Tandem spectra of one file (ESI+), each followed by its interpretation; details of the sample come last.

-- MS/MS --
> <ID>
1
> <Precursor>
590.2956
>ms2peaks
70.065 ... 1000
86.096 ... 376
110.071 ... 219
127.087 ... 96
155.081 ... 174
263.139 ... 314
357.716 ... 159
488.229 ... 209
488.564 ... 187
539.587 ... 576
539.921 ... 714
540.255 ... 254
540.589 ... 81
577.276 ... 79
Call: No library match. No formula scored well. By mass alone: 110.071 C5H8N3+, 86.096 C5H12N+, 70.065 C4H8N+.

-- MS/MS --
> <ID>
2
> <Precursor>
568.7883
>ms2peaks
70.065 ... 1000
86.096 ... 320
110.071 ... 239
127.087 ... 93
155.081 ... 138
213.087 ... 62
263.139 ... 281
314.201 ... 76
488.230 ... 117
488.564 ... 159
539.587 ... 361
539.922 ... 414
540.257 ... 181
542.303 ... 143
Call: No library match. No formula scored well. By mass alone: 110.071 C5H8N3+, 86.096 C5H12N+, 70.065 C4H8N+.

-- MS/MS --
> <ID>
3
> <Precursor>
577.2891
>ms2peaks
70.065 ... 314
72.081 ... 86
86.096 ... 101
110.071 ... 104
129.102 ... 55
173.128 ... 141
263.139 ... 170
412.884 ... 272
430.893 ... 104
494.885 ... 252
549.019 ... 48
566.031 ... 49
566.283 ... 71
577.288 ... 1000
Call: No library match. No formula scored well. By mass alone: 173.128 C8H17N2O2+, 110.071 C5H8N3+, 70.065 C4H8N+.
